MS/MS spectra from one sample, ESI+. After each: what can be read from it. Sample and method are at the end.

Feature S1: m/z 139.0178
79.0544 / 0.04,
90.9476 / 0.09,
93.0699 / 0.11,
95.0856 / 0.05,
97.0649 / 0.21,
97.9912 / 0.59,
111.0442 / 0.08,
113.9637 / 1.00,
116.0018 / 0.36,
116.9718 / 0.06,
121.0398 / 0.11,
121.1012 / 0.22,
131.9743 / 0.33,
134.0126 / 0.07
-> Unknown. tR 357 s.

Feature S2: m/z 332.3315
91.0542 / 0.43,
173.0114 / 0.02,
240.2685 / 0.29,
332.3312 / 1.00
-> Tentatively Benzyl-dimethyl-tetradecylammonium, CCCCCCCCCCCCCC[N+](C)(C)Cc1ccccc1 or a related isomer (C23H42N, [M]+). tR 389 s.
Peak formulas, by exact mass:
91.0542 C7H7+
240.2685 C16H34N+
332.3312 C23H42N+ (precursor)
Ranked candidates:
Benzyl-dimethyl-tetradecylammonium, CCCCCCCCCCCCCC[N+](C)(C)Cc1ccccc1 as [M]+: 0.61
Piptamine(antibiotic), CCCCCCCCCCCCCCCN(C)Cc1ccccc1 as [M+H]+: 0.06
N-benzylhexadecan-1-amine, CCCCCCCCCCCCCCCCNCc1ccccc1 as [M+H]+: 0.04
none of these: 0.29

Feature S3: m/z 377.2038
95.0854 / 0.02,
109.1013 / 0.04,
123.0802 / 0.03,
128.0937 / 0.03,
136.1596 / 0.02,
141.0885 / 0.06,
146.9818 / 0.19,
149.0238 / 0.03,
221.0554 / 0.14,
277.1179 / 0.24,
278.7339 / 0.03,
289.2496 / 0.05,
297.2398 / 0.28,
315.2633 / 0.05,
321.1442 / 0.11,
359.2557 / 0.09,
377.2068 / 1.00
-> Fragments with one fitting formula: 109.1013 C8H13+, 95.0854 C7H11+. tR 359 s.

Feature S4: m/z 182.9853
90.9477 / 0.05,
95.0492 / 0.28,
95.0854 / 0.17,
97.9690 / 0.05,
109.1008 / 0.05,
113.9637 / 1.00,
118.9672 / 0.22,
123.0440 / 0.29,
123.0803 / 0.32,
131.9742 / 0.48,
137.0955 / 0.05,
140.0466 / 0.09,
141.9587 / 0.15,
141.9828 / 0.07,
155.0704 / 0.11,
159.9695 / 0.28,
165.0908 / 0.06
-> Reads as iron adduct ion (FeC5H7N2O2+). tR 346 s.

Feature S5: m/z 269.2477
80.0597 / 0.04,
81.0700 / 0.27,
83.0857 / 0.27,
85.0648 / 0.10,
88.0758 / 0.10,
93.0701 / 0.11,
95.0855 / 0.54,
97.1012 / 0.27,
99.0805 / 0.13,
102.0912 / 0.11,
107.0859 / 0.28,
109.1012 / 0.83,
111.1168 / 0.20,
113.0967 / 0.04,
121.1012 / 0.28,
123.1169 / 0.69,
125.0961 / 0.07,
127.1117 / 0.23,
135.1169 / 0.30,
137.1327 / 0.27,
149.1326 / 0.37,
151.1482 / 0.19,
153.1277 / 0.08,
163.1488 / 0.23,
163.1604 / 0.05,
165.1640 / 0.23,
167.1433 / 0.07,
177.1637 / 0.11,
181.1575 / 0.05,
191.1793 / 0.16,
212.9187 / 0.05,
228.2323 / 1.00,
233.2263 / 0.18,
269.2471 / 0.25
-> Composition C17H33O2+; not identified further. tR 378 s.
Peak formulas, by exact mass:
81.0700 C6H9+
83.0857 C6H11+
85.0648 C5H9O+
93.0701 C7H9+
95.0855 C7H11+
97.1012 C7H13+
99.0805 C6H11O+
107.0859 C8H11+
109.1012 C8H13+
111.1168 C8H15+
113.0967 C7H13O+
121.1012 C9H13+
123.1169 C9H15+
125.0961 C8H13O+
127.1117 C8H15O+
135.1169 C10H15+
137.1327 C10H17+
151.1482 C11H19+
153.1277 C10H17O+
165.1640 C12H21+
167.1433 C11H19O+
191.1793 C14H23+
233.2263 C17H29+
269.2471 C17H33O2+ (precursor)

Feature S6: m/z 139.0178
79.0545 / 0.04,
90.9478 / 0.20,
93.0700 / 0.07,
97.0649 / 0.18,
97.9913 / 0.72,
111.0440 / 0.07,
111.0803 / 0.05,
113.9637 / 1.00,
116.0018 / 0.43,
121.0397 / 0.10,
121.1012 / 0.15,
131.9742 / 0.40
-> Likely inorganic or metal-containing ion. This scan alone may not settle the call. tR 375 s.

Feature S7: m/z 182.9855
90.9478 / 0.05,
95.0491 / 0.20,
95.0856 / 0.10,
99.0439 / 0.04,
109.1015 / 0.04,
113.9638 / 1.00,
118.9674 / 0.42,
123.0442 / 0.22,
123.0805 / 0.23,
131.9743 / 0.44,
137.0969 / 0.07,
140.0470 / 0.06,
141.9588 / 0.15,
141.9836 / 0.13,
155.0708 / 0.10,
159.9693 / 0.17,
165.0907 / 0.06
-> Likely inorganic or metal-containing ion. tR 378 s.

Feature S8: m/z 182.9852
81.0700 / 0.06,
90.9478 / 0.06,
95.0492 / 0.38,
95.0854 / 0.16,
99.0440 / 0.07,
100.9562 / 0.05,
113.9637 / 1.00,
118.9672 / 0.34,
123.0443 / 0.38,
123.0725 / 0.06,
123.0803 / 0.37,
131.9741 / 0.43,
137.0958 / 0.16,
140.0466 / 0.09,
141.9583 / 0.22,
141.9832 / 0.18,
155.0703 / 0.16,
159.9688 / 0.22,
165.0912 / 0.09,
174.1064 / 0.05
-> Reads as iron adduct ion (FeC5H7N2O2+). This scan alone may not settle the call. tR 356 s.

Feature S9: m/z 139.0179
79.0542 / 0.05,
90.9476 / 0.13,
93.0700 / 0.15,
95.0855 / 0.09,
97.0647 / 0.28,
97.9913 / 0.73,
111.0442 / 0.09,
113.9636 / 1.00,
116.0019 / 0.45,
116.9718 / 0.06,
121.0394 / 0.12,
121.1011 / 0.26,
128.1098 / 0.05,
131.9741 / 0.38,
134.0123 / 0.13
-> Not annotated. tR 345 s.

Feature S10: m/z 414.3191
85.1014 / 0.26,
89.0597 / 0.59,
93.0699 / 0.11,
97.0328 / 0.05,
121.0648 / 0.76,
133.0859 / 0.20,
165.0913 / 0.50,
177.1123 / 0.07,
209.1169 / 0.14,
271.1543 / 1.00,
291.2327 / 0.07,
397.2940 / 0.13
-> Ion C23H44NO5+, likely [M+NH4]+ of C23H40O5; structure open. tR 384 s.
Peak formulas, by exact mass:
85.1014 C6H13+
93.0699 C7H9+
121.0648 C8H9O+
165.0913 C10H13O2+
209.1169 C12H17O3+
271.1543 C14H23O5+
397.2940 C23H41O5+
Ranked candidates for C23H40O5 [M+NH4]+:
CCCCCCC(C)(C)c1ccc(OCCOCCOCCOCCO)cc1: 0.30
none of these: 0.70

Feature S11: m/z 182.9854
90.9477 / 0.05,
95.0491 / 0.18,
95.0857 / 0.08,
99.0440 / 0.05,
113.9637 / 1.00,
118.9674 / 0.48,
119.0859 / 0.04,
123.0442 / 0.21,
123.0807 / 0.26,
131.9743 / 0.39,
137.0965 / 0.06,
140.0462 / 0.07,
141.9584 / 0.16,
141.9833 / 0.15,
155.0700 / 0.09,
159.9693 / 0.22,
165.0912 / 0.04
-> Likely inorganic or metal-containing ion. tR 383 s.

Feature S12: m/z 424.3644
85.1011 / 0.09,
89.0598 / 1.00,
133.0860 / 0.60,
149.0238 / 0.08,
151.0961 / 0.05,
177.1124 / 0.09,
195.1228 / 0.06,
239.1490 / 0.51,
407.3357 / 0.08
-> Likely Laureth-5, CCCCCCCCCCCCOCCOCCOCCOCCOCCO or a close isomer (C22H46O6, [M+NH4]+). Class: Organooxygen compounds. tR 390 s.
Peak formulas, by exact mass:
85.1011 C6H13+
151.0961 C6H15O4+
195.1228 C8H19O5+
239.1490 C10H23O6+
407.3357 C22H47O6+
Ranked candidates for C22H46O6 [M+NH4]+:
Laureth-5, CCCCCCCCCCCCOCCOCCOCCOCCOCCO: 0.80
none of these: 0.20

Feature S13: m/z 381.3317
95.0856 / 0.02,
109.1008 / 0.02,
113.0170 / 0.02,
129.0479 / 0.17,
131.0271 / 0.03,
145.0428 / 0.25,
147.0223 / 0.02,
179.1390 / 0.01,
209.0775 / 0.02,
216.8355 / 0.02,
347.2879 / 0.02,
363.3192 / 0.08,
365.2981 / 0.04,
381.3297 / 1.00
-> Fragments with one fitting formula: 109.1008 C8H13+, 95.0856 C7H11+. tR 385 s.

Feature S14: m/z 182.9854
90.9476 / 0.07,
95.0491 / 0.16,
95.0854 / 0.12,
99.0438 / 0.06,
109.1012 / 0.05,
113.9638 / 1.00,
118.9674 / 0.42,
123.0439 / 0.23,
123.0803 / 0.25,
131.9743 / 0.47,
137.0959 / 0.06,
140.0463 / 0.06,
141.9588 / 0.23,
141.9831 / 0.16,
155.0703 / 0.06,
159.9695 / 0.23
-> Likely inorganic or metal-containing ion. tR 388 s.

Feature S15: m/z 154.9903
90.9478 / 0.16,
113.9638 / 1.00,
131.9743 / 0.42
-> Likely inorganic or metal-containing ion. tR 378 s.

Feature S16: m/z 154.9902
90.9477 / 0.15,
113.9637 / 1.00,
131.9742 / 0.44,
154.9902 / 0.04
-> Likely inorganic or metal-containing ion. tR 371 s.

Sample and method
Acquired on: Q Exactive
Run type: blank
Data set: Homechem LCMS data
Tags: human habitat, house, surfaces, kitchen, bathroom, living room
